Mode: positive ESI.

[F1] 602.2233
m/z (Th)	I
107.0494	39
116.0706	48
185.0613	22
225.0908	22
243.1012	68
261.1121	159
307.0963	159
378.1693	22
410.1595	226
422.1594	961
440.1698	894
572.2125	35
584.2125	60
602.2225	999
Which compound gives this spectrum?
Mass differences fit C6H12O6 to 422.1594. Low-mass fragments fit 116.0706 C5H10NO2+. Formula: undetermined. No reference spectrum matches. It comes off at 116 s.

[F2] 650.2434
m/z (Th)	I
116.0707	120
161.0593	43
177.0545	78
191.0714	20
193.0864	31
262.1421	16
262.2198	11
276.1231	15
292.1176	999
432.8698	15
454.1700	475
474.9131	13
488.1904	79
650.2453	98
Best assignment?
Ranked ion formulas (unconfirmed): C31H40NO14+ (85% of fragment height). Assuming C31H40NO14+: fragment formulas: 292.1176 C15H18NO5+, 177.0545 C10H9O3+, 161.0593 C10H9O2+. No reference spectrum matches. It comes off at 116 s.

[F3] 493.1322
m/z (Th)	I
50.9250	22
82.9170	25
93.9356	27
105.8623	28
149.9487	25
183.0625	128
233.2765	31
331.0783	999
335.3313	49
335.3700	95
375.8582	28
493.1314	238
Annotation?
Composition C21H26NaO12+; not identified further. This scan alone may not settle the call. It comes off at 255 s.

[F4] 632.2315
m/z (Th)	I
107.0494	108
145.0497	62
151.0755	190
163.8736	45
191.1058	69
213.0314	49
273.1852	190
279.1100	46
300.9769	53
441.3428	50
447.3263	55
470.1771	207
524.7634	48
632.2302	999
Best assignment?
Tentative composition C29H39NNaO13+. This ion alone may not settle the call. Estimated probability 0.64. It comes off at 255 s.
Peaks: 632.2302 precursor; 470.1771 C20H31NaO11+•; 279.1100 C14H17NO5+•; 273.1852 C18H25O2+; 191.1058 C10H16NaO2+; 151.0755 C9H11O2+; 145.0497 C6H9O4+; 107.0494 C7H7O+

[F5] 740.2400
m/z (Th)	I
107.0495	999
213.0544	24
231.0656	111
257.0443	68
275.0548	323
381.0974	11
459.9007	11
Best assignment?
Ranked ion formulas (unconfirmed): C33H42NO18+ (96% of fragment height). If right, neutral C33H38O18, [M+NH4]+. Assuming C33H42NO18+: fragment formulas: 275.0548 C14H11O6+, 257.0443 C14H9O5+, 231.0656 C13H11O4+, 107.0495 C7H7O+. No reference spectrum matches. It comes off at 259 s.

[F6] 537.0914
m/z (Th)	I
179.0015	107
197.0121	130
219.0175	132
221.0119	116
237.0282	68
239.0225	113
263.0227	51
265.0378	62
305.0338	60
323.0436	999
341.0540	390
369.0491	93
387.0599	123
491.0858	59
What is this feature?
Ranked ion formulas (unconfirmed): C23H22ClN2O11+ (97% of fragment height). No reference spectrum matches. It comes off at 293 s.

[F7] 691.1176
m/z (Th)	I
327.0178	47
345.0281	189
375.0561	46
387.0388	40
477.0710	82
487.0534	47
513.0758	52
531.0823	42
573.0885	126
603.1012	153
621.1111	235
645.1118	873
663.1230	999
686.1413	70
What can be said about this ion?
Mass differences fit CO to 663.1230. Ranked ion formulas (unconfirmed): C27H31O19S+ (88% of fragment height); C30H28ClN2O15+ (93% of fragment height). If right, neutral C27H30O19S, [M+H]+. Assuming C27H31O19S+: assigned ions: 663.1230 C26H31O18S+, 645.1118 C26H29O17S+, 573.0885 C26H21O15+, 487.0534 C19H19O13S+, 477.0710 C18H21O13S+, 345.0281 C13H13O9S+, 327.0178 C13H11O8S+. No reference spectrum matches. It comes off at 313 s.

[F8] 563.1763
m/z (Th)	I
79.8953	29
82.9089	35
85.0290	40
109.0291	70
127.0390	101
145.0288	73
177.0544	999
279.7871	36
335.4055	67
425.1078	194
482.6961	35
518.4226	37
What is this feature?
Tentative composition C27H31O13+. Estimated probability 0.87. It comes off at 328 s.
Possible structures for C27H32O14 [M+H-H2O]+ (probability): COC(=O)C1=COC(OC2OC(CO)C(O)C(O)C2O)C2C(CO)=CC(OC(=O)C=Cc3ccc(O)c(OC)c3)C12, p=0.16; COC(=O)C1=COC(OC2OC(COC(=O)C=Cc3ccc(O)c(OC)c3)C(O)C(O)C2O)C2C(CO)=CC(O)C12, p=0.04; not listed, p=0.80
Peaks: 425.1078 C19H21O11+; 177.0544 C10H9O3+; 145.0288 C9H5O2+; 127.0390 C6H7O3+; 109.0291 C6H5O2+; 85.0290 C4H5O2+

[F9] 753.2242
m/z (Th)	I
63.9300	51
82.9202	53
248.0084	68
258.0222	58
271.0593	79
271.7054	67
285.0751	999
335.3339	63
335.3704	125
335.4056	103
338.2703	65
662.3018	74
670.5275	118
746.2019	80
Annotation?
Tentative composition C34H41O19+. It comes off at 334 s.

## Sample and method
Organism: Origanum
Acquired on: Orbitrap Fusion
Setting: botanical garden, adult live plants
Material: stem
Project: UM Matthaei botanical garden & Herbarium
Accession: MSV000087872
